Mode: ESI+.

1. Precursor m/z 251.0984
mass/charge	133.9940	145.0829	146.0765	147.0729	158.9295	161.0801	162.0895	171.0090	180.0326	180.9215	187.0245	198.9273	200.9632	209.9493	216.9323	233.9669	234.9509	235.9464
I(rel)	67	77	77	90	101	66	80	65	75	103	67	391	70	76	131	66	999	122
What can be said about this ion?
Tentative composition C10H16N2NaO4+. This ion alone may not settle the call. Much of the strong signal is not assigned to this ion. Retention time: 73 s.

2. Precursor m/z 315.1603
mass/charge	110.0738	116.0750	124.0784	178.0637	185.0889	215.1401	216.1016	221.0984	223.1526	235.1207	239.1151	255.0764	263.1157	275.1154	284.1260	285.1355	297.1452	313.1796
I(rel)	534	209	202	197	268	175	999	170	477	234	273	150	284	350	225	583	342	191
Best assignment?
No confident formula. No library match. Retention time: 166 s.

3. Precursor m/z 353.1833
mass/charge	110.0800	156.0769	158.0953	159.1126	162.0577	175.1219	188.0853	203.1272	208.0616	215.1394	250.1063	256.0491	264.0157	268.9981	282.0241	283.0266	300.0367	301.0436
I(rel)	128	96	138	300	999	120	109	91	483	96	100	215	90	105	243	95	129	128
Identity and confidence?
C21H25N2O3+; most likely C21H24N2O3 as [M+H]+. No structure assigned. Much of the strong signal is not assigned to this ion. Retention time: 168 s.

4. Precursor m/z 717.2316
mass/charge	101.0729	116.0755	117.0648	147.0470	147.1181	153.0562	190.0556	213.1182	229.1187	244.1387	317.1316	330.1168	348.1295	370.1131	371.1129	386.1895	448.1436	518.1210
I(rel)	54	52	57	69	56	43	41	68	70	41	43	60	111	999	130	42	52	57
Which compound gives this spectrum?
Low-mass fragments fit 147.1181 C11H15+, 117.0648 C4H9N2O2+. No confident formula. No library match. Retention time: 182 s.

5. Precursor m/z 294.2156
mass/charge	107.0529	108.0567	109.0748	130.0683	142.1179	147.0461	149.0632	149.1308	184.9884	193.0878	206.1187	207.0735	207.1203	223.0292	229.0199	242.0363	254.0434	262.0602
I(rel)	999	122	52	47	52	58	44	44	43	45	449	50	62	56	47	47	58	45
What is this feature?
Tentative composition C16H28N3O2+. Much of the strong signal is not assigned to this ion. Retention time: 205 s.

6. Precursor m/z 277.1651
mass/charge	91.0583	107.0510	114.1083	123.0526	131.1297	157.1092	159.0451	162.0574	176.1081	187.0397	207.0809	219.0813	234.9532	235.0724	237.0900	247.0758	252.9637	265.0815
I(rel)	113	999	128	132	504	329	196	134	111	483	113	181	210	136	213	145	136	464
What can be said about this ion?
Low-mass fragments fit 131.1297 C5H15N4+. No confident formula. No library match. Retention time: 209 s.

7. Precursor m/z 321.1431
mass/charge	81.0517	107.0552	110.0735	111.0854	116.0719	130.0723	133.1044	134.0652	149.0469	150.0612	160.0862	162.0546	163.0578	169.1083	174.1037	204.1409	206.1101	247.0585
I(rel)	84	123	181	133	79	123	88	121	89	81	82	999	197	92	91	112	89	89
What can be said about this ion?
Tentative composition C16H21N2O5+. Retention time: 228 s.
Peak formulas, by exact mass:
- 116.0719: C5H10NO2+
- 162.0546: C9H8NO2+

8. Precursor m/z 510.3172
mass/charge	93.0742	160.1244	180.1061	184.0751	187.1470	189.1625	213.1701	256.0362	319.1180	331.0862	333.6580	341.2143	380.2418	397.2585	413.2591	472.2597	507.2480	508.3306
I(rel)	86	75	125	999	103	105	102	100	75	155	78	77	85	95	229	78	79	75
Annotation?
C24H49NO8P+; most likely C24H48NO8P as [M+H]+. No structure assigned. Likely class: Glycerophospholipids. Retention time: 283 s.
Peak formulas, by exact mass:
- 187.1470: C14H19+
- 380.2418: C21H34NO5+

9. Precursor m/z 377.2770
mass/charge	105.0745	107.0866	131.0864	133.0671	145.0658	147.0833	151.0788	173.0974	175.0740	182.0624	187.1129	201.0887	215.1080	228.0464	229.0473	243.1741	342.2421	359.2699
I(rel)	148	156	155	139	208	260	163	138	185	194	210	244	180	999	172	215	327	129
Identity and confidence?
Precursor loses H2O to 359.2699, H2O + NH3 to 342.2421. Low-mass fragments fit 131.0864 C10H11+, 107.0866 C8H11+. No confident formula. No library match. Retention time: 289 s.

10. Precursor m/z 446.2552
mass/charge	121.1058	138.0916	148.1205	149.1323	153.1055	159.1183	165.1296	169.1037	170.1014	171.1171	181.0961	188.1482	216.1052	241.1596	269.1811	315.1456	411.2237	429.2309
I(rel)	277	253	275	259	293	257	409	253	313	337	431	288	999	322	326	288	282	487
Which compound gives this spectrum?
Precursor loses NH3 to 429.2309, H2O + NH3 to 411.2237. Low-mass fragments fit 171.1171 C13H15+, 159.1183 C12H15+, 149.1323 C11H17+. No confident formula. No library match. Retention time: 315 s.

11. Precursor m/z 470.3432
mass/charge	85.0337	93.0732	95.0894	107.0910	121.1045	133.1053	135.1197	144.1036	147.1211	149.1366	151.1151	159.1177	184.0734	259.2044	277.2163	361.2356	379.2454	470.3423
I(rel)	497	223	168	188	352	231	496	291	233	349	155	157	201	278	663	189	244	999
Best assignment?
Low-mass fragments fit 159.1177 C12H15+. No confident formula. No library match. Retention time: 387 s.

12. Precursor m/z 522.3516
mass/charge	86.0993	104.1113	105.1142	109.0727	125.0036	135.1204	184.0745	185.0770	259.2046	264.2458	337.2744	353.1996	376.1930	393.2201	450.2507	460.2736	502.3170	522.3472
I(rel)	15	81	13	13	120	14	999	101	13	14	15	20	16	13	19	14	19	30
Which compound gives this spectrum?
The ion is C26H53NO7P+. A better scan would help confirm this. Retention time: 400 s.
Peak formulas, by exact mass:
- 184.0745: C5H15NO4P+

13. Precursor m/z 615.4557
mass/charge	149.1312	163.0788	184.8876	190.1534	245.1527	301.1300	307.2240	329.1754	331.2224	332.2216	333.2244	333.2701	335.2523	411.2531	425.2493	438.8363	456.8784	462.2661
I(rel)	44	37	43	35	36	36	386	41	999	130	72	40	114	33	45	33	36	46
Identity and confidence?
Tentative composition C36H64NaO6+. This ion alone may not settle the call. Retention time: 484 s.
Peak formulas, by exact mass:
- 307.2240: C17H32NaO3+
- 331.2224: C19H32NaO3+

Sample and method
Species: Mus musculus
Instrument: maXis 4G
This injection: extract: methanol-water (7:3); time: time point 3; treatment: taurocholic acid gavage; material: feces
Title: Bile acids gavage experiment
MassIVE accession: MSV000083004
